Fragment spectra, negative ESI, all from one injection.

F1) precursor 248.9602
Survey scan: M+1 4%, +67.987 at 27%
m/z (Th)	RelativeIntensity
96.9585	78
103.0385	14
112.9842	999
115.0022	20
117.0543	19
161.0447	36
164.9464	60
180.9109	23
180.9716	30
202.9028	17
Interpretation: Reads as inorganic or metal-containing ion. Elutes at 63 s. Energy setting: 21.5.

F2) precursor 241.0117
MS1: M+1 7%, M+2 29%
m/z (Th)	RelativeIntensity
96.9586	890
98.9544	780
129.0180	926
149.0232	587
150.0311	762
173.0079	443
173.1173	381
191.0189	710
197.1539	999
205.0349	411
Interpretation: Ion formula probably C7H10ClO7-. This ion alone may not settle the call. Elutes at 63 s. Energy setting: 21.5.

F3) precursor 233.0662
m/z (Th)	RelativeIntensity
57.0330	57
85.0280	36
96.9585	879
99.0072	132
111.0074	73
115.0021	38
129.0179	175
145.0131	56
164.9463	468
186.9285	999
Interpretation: Ion formula C9H13O7-; adduct and structure open. This ion alone may not settle the call. Some main peaks are unassigned, so the spectrum may be mixed. The spectrum may be mixed. Elutes at 63 s. Energy setting: 21.5.

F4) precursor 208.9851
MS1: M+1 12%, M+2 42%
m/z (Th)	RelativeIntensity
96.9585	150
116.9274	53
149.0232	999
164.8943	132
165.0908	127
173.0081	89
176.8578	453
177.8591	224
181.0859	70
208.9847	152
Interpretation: Ion formula probably C6H6ClO6-. The call may need more than this one scan. Elutes at 63 s. Energy setting: 21.5.

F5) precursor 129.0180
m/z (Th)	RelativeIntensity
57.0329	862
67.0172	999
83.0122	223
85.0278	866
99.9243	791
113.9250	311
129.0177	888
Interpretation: Mass differences fit CO2 to 85.0278. Formula: undetermined. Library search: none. The spectrum may be mixed. Elutes at 63 s. Energy setting: 21.5.

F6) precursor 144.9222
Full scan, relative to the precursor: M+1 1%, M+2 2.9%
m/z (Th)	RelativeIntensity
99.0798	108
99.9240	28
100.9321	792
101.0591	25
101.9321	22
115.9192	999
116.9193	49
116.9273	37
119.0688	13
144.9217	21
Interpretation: Reads as inorganic or metal-containing ion. Elutes at 64 s. Energy setting: 21.5.

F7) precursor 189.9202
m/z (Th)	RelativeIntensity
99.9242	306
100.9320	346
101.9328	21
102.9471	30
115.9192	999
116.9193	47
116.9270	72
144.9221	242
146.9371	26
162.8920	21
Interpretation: Reads as inorganic or metal-containing ion. Elutes at 64 s. Energy setting: 21.5.

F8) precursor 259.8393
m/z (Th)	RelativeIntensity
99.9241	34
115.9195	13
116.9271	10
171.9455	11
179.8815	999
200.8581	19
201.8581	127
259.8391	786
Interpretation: Reads as inorganic or metal-containing ion. Elutes at 65 s. Energy setting: 21.5.

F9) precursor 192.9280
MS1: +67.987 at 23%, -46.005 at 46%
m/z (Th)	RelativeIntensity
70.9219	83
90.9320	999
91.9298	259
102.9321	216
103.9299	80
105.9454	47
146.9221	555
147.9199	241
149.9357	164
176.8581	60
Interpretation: Reads as inorganic or metal-containing ion. Elutes at 65 s. Energy setting: 21.5.

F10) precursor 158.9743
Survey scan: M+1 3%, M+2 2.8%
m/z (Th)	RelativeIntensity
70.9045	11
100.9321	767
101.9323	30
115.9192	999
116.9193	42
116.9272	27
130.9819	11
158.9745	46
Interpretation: Reads as inorganic or metal-containing ion. Elutes at 66 s. Energy setting: 21.5.

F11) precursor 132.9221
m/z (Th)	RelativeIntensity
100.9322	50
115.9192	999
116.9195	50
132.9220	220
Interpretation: Reads as inorganic or metal-containing ion. This scan alone may not settle the call. Elutes at 66 s. Energy setting: 21.5.

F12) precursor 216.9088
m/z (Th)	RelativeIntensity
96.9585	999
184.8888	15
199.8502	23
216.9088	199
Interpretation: Reads as inorganic or metal-containing ion. Elutes at 66 s. Energy setting: 21.5.

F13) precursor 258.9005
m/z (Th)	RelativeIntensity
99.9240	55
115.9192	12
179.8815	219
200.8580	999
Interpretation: Reads as inorganic or metal-containing ion. This scan alone may not settle the call. Elutes at 67 s. Energy setting: 21.5.

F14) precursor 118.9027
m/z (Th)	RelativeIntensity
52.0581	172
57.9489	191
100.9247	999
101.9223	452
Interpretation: Reads as inorganic or metal-containing ion. Elutes at 68 s. Energy setting: 21.5.

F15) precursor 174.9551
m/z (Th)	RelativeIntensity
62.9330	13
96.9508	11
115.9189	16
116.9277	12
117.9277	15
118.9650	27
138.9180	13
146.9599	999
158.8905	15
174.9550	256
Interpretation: Reads as inorganic or metal-containing ion. Elutes at 68 s. Energy setting: 21.5.

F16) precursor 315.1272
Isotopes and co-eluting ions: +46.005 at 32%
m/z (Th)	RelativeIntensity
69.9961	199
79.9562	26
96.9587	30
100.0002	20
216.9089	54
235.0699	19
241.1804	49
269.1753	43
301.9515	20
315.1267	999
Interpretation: Ion formula probably C15H23O5S-. This scan alone may not settle the call. Elutes at 71 s. Energy setting: 21.5.

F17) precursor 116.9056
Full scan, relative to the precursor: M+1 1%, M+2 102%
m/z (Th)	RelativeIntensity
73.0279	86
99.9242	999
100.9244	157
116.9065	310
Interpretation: Reads as inorganic or metal-containing ion. This scan alone may not settle the call. Elutes at 71 s. Energy setting: 21.5.

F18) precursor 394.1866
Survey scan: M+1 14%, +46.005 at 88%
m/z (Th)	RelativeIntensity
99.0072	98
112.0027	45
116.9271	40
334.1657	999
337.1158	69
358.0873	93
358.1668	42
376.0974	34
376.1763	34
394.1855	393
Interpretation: Ion formula probably C20H28NO7-. Elutes at 72 s. Energy setting: 21.5.
Peak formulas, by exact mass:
- 334.1657 C18H24NO5- (loss of C2H4O2)
- 394.1855 C20H28NO7- (precursor)

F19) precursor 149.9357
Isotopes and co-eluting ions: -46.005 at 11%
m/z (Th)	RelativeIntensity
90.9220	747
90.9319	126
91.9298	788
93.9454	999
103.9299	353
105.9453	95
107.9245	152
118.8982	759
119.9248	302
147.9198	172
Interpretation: Reads as inorganic or metal-containing ion. Elutes at 72 s. Energy setting: 21.5.

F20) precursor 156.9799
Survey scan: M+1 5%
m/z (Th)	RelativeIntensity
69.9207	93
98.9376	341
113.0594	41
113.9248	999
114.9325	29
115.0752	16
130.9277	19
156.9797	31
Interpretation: Reads as inorganic or metal-containing ion. Elutes at 72 s. Energy setting: 21.5.

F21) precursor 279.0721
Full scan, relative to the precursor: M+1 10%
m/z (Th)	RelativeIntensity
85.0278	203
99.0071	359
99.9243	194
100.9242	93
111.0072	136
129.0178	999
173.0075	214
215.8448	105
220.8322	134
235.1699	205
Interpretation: C10H15O9-; most likely C10H16O9 as [M-H]-. No structure assigned. Elutes at 72 s. Energy setting: 21.5.

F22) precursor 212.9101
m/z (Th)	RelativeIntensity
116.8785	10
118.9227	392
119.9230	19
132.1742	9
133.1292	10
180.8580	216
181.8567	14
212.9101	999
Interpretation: Reads as inorganic or metal-containing ion. Elutes at 73 s. Energy setting: 21.5.

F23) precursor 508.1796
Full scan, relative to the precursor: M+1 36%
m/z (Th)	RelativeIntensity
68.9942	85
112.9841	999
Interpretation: Ion formula probably C22H31NNaO11-. This ion alone may not settle the call. Some main peaks are unassigned, so the spectrum may be mixed. Elutes at 73 s. Energy setting: 21.5.

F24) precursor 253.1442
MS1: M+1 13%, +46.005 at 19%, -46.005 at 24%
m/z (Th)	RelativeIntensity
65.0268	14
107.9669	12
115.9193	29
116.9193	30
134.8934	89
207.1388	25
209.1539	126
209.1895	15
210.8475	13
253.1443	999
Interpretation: Ion formula C14H21O4-; adduct and structure open. This scan alone may not settle the call. Elutes at 74 s. Energy setting: 21.5.

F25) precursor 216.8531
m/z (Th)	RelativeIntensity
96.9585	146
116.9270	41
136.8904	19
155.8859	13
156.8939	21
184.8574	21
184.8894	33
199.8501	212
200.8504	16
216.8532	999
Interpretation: Reads as inorganic or metal-containing ion. Elutes at 74 s. Energy setting: 21.5.

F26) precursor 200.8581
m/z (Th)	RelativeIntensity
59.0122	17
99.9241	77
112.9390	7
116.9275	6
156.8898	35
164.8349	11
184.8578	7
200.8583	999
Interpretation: Reads as inorganic or metal-containing ion. Elutes at 75 s. Energy setting: 21.5.

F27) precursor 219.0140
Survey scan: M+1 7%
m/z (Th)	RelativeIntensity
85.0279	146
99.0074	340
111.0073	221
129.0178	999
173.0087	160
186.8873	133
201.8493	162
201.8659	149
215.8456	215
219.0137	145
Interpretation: Ion formula probably C7H7O8-. Elutes at 75 s. Energy setting: 21.5.

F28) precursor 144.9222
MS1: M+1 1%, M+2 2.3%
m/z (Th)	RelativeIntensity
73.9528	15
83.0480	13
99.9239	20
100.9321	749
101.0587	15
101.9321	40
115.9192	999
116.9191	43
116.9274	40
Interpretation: Reads as inorganic or metal-containing ion. Elutes at 75 s. Energy setting: 21.5.

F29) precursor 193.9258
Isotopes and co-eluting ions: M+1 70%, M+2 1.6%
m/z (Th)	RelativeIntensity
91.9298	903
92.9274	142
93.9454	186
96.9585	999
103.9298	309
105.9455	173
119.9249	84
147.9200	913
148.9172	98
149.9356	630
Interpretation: Reads as inorganic or metal-containing ion. Elutes at 75 s. Energy setting: 21.5.

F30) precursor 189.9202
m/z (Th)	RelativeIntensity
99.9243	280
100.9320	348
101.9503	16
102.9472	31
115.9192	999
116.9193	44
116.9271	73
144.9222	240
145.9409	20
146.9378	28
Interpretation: Reads as inorganic or metal-containing ion. Elutes at 76 s. Energy setting: 21.5.

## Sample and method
Species: Solanum lycopersicum
Acquired on: Thermo Q Exactive Plus Orbitrap
Extract: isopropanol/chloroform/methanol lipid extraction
Strain: Moneymaker
Treatment: hypoxia (48 h waterlogging)
Material: roots
Method: C30 reversed phase, negative mode
This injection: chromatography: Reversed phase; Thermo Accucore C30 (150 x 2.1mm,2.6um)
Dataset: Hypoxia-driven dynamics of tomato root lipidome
